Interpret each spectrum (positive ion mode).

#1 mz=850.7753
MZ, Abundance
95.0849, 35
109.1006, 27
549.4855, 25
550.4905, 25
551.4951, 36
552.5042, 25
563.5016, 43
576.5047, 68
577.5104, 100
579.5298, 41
Best ion formula, uncertain: C53H102NO6+. The selected precursor is its M+2 isotope peak. tR 28.0 min.

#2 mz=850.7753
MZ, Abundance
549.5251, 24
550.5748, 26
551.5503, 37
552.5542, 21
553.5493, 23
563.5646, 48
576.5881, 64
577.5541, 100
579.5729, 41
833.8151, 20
Best ion formula, uncertain: C53H102NO6+. The selected precursor is its M+2 isotope peak. tR 28.0 min.

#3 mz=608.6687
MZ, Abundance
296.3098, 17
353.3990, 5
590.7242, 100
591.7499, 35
Reads as inorganic or metal-containing ion. A better scan would help confirm this. tR 28.1 min.

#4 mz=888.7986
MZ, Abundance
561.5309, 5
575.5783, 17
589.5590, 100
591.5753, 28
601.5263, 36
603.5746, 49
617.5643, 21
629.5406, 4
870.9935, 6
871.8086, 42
Ion formula C56H106NO6+; adduct and structure open. tR 28.1 min.

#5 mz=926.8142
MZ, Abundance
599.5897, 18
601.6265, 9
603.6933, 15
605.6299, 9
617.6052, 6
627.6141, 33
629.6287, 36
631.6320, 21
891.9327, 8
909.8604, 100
Best ion formula, uncertain: C59H108NO6+. tR 28.1 min.

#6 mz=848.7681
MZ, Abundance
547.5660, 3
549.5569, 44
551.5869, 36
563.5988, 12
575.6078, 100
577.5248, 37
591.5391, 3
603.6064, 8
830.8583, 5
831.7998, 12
Ion formula C53H102NO6+; adduct and structure open. A better scan would help confirm this. tR 28.1 min.

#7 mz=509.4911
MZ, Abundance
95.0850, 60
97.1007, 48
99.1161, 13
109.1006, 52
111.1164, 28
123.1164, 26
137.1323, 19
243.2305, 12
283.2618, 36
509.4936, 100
Best ion formula, uncertain: C33H65O3+. tR 28.1 min.
Assigned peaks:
- 95.0850: C7H11+
- 97.1007: C7H13+
- 99.1161: C7H15+
- 109.1006: C8H13+
- 111.1164: C8H15+
- 123.1164: C9H15+
- 137.1323: C10H17+
- 243.2305: C15H31O2+
- 283.2618: C18H35O2+
- 509.4936: precursor

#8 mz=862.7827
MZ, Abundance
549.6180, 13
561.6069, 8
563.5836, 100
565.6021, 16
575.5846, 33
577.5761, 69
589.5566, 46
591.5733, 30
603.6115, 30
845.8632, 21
Best ion formula, uncertain: C54H104NO6+. tR 28.2 min.

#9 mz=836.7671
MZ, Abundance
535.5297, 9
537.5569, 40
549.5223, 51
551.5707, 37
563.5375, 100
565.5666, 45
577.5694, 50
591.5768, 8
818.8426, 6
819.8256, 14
C52H102NO6+; most likely C52H98O6 as [M+NH4]+. No structure assigned. Class: Glycerolipids. A better scan would help confirm this. tR 28.2 min.
Assigned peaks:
- 537.5569: C36H73O2+
- 549.5223: C36H69O3+
- 563.5375: C37H71O3+

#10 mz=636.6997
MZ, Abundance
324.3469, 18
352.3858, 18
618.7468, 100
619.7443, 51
Reads as inorganic or metal-containing ion. A better scan would help confirm this. tR 28.2 min.

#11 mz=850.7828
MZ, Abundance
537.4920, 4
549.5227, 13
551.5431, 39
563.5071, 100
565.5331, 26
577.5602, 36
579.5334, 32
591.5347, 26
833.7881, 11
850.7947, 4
Best ion formula, uncertain: C53H104NO6+. tR 28.2 min.

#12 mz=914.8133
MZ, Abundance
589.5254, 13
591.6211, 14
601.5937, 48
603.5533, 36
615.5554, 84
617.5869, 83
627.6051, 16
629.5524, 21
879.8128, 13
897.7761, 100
Ion formula C58H108NO6+; adduct and structure open. Class: Glycerolipids. tR 28.2 min.
Assigned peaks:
- 603.5533: C36H75O6+
- 615.5554: C37H75O6+
- 617.5869: C41H77O3+
- 627.6051: C43H79O2+

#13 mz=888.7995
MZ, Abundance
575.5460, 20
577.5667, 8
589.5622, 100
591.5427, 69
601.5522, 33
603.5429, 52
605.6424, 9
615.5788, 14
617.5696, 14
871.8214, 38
Ion formula C56H106NO6+; adduct and structure open. tR 28.2 min.

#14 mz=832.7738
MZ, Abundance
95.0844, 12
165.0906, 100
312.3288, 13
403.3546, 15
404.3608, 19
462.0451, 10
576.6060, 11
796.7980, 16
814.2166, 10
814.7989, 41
Best ion formula, uncertain: C53H102NO5+. tR 28.2 min.
Assigned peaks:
- 95.0844: C7H11+
- 165.0906: C10H13O2+
- 403.3546: C27H47O2+
- 576.6060: C39H78NO+

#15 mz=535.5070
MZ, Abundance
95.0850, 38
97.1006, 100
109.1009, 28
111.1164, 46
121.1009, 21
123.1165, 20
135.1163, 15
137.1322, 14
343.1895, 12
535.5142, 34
Best ion formula, uncertain: C35H67O3+. tR 28.2 min.
Assigned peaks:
- 95.0850: C7H11+
- 97.1006: C7H13+
- 109.1009: C8H13+
- 111.1164: C8H15+
- 121.1009: C9H13+
- 123.1165: C9H15+
- 135.1163: C10H15+
- 137.1322: C10H17+

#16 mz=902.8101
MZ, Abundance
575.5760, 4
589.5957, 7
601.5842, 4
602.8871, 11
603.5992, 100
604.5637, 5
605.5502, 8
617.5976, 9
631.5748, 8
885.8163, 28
Best ion formula, uncertain: C57H108NO6+. A better scan would help confirm this. tR 28.3 min.

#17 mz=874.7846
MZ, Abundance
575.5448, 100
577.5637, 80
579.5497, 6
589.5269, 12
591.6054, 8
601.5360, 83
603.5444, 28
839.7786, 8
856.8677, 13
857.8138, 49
Best ion formula, uncertain: C55H104NO6+. tR 28.3 min.

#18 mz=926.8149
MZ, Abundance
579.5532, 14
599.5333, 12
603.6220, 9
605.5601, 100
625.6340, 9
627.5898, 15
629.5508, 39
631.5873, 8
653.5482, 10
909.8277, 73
Ion formula C59H108NO6+; adduct and structure open. tR 28.3 min.

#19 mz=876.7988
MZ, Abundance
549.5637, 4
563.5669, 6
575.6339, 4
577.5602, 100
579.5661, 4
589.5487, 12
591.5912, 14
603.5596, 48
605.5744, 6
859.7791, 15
Best ion formula, uncertain: C55H106NO6+. tR 28.3 min.

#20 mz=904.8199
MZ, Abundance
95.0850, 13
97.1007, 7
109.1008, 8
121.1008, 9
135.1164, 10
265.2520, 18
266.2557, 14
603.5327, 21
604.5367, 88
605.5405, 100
Ion formula C57H108NO6+; adduct and structure open. The selected precursor is its M+2 isotope peak. tR 28.3 min.

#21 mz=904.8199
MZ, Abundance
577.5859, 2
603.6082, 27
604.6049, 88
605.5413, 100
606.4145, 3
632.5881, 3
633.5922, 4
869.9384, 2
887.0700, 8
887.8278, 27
Ion formula C57H108NO6+; adduct and structure open. The selected precursor is its M+2 isotope peak. tR 28.3 min.

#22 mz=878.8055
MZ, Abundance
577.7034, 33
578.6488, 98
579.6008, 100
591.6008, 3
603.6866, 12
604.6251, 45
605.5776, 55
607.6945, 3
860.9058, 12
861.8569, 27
Best ion formula, uncertain: C55H106NO6+. The selected precursor is its M+2 isotope peak. tR 28.4 min.

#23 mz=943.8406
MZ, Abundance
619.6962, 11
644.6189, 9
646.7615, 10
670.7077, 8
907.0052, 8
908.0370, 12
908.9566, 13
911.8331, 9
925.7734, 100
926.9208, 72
Best ion formula, uncertain: C59H111N2O6+. Another ion of the same compound would help confirm this. tR 28.4 min.

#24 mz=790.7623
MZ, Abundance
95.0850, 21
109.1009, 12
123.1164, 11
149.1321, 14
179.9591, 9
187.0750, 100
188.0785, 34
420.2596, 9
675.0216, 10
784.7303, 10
Best ion formula, uncertain: C51H100NO4+. A better scan would help confirm this. tR 28.5 min.

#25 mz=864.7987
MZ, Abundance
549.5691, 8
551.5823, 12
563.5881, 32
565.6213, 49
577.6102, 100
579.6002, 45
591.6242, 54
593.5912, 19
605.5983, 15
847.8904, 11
Ion formula C54H106NO6+; adduct and structure open. A better scan would help confirm this. tR 28.5 min.

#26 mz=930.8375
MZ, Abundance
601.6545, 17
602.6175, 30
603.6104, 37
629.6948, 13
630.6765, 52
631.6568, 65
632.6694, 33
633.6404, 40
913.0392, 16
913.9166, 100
Best ion formula, uncertain: C59H110NO6+. The selected precursor is its M+2 isotope peak. tR 28.5 min.

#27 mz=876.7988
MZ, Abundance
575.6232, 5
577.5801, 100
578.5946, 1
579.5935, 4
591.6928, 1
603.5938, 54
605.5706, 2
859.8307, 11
Best ion formula, uncertain: C55H106NO6+. A better scan would help confirm this. tR 28.5 min.

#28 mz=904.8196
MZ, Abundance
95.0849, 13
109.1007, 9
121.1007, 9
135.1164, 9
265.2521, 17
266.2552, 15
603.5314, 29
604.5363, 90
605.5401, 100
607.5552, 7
Best ion formula, uncertain: C57H108NO6+. The selected precursor is its M+2 isotope peak. tR 28.5 min.

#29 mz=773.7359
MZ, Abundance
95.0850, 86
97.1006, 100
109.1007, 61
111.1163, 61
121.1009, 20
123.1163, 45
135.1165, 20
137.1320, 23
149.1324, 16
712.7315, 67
Best ion formula, uncertain: C51H97O4+. tR 28.5 min.
Assigned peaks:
- 95.0850: C7H11+
- 97.1006: C7H13+
- 109.1007: C8H13+
- 111.1163: C8H15+
- 121.1009: C9H13+
- 123.1163: C9H15+
- 135.1165: C10H15+
- 137.1320: C10H17+
- 149.1324: C11H17+

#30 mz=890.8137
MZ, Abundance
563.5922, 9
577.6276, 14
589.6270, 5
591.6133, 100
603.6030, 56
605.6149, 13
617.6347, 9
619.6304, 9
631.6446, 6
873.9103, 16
Ion formula C56H108NO6+; adduct and structure open. A better scan would help confirm this. tR 28.5 min.

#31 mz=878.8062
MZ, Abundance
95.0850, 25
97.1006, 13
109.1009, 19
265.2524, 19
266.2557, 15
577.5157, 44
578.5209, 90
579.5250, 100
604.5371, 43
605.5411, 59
Best ion formula, uncertain: C55H106NO6+. The selected precursor is its M+2 isotope peak. tR 28.5 min.

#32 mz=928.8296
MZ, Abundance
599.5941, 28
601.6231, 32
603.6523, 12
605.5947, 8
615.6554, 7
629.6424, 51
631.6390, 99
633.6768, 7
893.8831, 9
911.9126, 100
Best ion formula, uncertain: C59H110NO6+. Class: Glycerolipids. tR 28.6 min.
Assigned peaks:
- 599.5941: C38H79O4+
- 631.6390: C43H83O2+

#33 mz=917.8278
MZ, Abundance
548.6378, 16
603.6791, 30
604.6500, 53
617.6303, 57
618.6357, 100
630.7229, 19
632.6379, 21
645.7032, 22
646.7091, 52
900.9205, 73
Best ion formula, uncertain: C57H109N2O6+. Another ion of the same compound would help confirm this. tR 28.6 min.

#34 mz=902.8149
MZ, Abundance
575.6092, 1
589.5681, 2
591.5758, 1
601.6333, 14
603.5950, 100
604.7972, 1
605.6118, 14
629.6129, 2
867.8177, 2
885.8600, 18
Best ion formula, uncertain: C57H108NO6+. tR 28.6 min.

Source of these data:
Source given for the study: soil microbial community
Acquired on: LTQ Orbitrap Velos Pro
Time: 90 min after wet-up
Method: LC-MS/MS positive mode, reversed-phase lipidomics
Material: arid grassland soil
Treatment: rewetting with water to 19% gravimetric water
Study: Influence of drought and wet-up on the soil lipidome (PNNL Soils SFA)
